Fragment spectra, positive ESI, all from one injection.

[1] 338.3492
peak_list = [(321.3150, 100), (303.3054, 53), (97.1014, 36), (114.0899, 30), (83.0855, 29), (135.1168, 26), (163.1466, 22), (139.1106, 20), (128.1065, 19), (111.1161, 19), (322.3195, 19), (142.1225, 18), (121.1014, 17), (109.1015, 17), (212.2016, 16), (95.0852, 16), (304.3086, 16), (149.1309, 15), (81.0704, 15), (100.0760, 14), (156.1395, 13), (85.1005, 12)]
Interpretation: By mass alone: 121.1014 C9H13+, 111.1161 C8H15+, 109.1015 C8H13+, 97.1014 C7H13+, 85.1005 C6H13+, 83.0855 C6H11+, 81.0704 C6H9+. Observed at 12.8 min.

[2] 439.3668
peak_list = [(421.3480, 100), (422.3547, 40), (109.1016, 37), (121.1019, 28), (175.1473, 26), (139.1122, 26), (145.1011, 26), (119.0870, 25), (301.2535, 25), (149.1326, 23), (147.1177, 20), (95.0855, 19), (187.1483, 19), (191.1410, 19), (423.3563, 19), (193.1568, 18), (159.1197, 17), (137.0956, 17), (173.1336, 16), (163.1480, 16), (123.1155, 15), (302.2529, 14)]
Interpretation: By mass alone: 121.1019 C9H13+, 109.1016 C8H13+. Observed at 13.0 min.

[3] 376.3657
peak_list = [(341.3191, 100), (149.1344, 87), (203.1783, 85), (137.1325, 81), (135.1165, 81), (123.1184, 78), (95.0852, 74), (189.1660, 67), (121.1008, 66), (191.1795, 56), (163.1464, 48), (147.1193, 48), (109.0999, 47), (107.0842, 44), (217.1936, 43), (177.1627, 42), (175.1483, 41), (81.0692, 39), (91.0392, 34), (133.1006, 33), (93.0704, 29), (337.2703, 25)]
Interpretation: By mass alone: 123.1184 C9H15+, 93.0704 C7H9+. Observed at 13.0 min.

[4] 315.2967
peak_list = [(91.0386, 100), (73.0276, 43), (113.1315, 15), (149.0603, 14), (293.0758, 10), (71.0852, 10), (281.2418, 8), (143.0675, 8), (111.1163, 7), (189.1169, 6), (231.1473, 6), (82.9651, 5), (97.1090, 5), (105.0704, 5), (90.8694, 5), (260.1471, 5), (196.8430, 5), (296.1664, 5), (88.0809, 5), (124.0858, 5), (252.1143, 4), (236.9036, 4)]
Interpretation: By mass alone: 113.1315 C8H17+, 111.1163 C8H15+, 91.0386 C3H7O3+, 73.0276 C3H5O2+, 71.0852 C5H11+. Observed at 13.1 min.

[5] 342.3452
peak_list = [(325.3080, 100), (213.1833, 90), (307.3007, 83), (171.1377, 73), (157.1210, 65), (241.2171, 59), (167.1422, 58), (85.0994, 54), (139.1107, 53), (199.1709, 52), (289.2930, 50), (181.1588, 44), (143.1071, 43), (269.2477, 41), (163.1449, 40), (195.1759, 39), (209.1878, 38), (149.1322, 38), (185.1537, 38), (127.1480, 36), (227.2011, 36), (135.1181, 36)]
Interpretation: By mass alone: 135.1181 C10H15+, 127.1480 C9H19+, 85.0994 C6H13+. Observed at 13.1 min.

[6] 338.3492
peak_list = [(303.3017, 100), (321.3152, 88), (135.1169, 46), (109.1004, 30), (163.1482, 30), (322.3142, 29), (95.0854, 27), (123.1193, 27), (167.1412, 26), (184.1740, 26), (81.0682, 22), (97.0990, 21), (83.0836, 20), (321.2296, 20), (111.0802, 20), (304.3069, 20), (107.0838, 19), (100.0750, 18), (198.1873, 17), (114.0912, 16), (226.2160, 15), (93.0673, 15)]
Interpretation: By mass alone: 83.0836 C6H11+. Observed at 13.1 min.

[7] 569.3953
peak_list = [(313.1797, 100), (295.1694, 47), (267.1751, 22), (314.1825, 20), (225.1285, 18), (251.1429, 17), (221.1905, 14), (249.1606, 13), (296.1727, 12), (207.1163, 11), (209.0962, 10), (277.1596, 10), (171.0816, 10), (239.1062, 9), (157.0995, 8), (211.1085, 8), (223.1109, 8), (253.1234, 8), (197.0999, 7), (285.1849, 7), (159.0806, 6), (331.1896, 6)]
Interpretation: Candidate ion formulas, none certain: C32H58O6P+ (score 0.35, explains 100%); C34H53N2O5+ (score 0.14, explains 96%). Observed at 13.3 min.

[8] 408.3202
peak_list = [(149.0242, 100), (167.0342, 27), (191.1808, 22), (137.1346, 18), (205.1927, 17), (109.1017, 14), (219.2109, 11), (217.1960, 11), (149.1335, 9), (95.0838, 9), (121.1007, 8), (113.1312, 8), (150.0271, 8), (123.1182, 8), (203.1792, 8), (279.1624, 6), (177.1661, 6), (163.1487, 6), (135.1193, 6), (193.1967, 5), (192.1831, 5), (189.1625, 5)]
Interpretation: By mass alone: 163.1487 C12H19+, 149.1335 C11H17+, 123.1182 C9H15+, 113.1312 C8H17+, 109.1017 C8H13+. Observed at 13.4 min.

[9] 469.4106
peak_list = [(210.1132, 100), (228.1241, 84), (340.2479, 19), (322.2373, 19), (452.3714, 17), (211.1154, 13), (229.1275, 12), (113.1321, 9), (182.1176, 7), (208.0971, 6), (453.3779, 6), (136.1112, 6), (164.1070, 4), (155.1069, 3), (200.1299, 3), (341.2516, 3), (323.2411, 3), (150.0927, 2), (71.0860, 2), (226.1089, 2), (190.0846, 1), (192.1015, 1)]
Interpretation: By mass alone: 113.1321 C8H17+. Candidate ion formulas, none certain: C26H53N4O3+ (score 0.17, explains 88%). Observed at 13.5 min.

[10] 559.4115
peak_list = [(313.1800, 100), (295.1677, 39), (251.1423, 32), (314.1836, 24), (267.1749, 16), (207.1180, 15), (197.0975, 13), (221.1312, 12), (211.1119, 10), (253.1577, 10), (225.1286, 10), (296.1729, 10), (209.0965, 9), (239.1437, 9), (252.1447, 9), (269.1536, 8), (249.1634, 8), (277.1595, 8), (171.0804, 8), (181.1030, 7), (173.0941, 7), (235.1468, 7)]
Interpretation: Candidate ion formulas, none certain: C33H55N2O5+ (score 0.17, explains 97%). Observed at 13.6 min.

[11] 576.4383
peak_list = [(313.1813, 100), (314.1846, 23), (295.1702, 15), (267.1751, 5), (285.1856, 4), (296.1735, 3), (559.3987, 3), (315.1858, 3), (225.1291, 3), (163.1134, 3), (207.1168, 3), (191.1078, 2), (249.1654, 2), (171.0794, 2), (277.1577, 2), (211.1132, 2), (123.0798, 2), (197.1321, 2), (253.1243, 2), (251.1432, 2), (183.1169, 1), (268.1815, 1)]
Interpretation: Candidate ion formulas, none certain: C31H63NO6P+ (score 0.48, explains 100%). Observed at 13.6 min.

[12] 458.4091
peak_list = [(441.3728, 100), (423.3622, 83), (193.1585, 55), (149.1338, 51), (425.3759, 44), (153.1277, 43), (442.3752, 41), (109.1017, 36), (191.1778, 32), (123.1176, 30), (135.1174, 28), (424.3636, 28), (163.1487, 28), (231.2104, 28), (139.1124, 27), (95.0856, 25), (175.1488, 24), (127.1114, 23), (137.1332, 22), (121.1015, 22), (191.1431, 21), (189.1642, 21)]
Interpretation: By mass alone: 163.1487 C12H19+, 149.1338 C11H17+, 137.1332 C10H17+, 135.1174 C10H15+, 123.1176 C9H15+, 121.1015 C9H13+, 109.1017 C8H13+. Candidate ion formulas, none certain: C29H52N3O+ (score 0.30, explains 100%). Observed at 13.8 min.

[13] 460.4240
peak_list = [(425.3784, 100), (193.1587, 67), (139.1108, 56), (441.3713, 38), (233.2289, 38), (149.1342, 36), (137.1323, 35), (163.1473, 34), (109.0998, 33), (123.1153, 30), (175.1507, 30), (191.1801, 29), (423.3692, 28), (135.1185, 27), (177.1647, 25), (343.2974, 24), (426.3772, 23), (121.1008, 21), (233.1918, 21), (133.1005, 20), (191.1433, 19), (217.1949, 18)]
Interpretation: Candidate ion formulas, none certain: C29H54N3O+ (score 0.17, explains 67%). Observed at 13.9 min.

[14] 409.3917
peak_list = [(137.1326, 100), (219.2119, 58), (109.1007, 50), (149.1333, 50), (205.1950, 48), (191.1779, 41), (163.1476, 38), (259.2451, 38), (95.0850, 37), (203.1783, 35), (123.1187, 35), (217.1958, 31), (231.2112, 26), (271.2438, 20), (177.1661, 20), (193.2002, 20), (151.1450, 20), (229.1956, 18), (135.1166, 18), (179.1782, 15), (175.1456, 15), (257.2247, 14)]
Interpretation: By mass alone: 149.1333 C11H17+. Observed at 14.1 min.

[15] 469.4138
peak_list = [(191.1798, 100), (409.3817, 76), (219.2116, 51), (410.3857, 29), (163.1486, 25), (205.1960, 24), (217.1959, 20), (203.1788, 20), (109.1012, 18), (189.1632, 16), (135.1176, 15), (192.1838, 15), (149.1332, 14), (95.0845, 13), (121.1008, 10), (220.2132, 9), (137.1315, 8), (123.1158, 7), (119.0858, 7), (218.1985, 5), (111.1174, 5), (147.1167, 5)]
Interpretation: Best ion formula, uncertain: C31H53N2O+. Another ion of the same compound would help confirm this. Observed at 14.2 min.
Peak assignments: 409.3817: C30H49+ (loss of CH4N2O); 219.2116: C16H27+; 217.1959: C16H25+; 205.1960: C15H25+; 203.1788: C15H23+; 191.1798: C14H23+; 189.1632: C14H21+; 163.1486: C12H19+; 149.1332: C11H17+; 147.1167: C11H15+; 137.1315: C10H17+; 135.1176: C10H15+; 123.1158: C9H15+; 121.1008: C9H13+; 119.0858: C9H11+; 111.1174: C8H15+; 109.1012: C8H13+; 95.0845: C7H11+

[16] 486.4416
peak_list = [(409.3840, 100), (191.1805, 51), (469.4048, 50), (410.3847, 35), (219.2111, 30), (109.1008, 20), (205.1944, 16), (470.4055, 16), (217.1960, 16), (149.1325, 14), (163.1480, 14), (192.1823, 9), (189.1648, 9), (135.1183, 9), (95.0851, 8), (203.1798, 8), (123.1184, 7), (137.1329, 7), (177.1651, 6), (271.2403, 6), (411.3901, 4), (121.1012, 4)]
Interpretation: By mass alone: 137.1329 C10H17+, 135.1183 C10H15+, 123.1184 C9H15+. Candidate ion formulas, none certain: C31H56N3O+ (score 0.28, explains 89%). Observed at 14.2 min.

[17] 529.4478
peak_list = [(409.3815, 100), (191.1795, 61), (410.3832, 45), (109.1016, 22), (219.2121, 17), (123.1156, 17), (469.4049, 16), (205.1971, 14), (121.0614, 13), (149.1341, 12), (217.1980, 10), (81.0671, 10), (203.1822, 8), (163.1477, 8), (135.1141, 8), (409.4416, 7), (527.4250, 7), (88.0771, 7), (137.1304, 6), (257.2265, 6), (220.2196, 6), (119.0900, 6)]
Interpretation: By mass alone: 109.1016 C8H13+, 88.0771 C4H10NO+. Observed at 14.2 min.

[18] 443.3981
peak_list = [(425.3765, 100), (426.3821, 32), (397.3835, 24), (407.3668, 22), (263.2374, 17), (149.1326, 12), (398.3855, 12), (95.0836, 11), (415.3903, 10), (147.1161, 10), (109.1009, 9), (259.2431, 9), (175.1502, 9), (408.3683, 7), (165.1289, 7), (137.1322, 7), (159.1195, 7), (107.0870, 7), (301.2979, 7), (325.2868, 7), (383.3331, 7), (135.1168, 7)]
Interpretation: By mass alone: 165.1289 C11H17O+, 107.0870 C8H11+. Observed at 14.4 min.

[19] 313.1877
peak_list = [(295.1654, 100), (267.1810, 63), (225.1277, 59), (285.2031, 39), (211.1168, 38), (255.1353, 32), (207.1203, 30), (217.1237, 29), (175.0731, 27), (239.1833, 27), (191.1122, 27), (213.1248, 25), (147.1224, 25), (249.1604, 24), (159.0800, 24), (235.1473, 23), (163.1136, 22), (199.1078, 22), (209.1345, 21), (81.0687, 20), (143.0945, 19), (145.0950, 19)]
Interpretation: Mass differences fit CH2O2 to 267.1810. By mass alone: 145.0950 C6H13N2O2+. Observed at 14.5 min.

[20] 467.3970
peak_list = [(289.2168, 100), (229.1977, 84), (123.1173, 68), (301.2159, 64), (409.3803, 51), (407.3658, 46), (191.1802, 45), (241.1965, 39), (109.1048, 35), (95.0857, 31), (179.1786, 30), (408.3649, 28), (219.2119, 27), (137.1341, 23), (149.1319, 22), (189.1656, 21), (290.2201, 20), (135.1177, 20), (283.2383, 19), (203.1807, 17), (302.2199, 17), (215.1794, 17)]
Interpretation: By mass alone: 135.1177 C10H15+, 123.1173 C9H15+. Observed at 14.5 min.

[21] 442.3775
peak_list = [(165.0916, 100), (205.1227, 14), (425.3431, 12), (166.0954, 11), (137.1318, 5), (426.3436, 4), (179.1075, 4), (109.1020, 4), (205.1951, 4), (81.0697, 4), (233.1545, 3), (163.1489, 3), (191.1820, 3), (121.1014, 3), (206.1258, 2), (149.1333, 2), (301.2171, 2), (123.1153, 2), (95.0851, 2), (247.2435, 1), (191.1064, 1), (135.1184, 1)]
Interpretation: Best ion formula, uncertain: C30H49O2+. What was isolated is the M+1 isotope of that ion. Observed at 14.7 min.

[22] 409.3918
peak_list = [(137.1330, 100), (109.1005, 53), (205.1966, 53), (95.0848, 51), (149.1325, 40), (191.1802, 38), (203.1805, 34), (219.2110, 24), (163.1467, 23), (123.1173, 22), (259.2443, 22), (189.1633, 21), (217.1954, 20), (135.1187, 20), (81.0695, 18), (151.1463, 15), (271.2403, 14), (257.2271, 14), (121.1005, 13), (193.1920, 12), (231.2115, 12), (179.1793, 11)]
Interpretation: Possibly a dimer of the ion at 205.1966. By mass alone: 137.1330 C10H17+, 123.1173 C9H15+. Observed at 14.7 min.

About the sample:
Sample origin: Euphorbia horrida
MS platform: Maxis II q-TOF
Preparation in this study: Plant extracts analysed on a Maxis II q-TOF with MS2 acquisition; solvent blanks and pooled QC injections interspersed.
Run details: material: stem
Project: Various plant parts
Keywords: Euphorbia, LC-MS
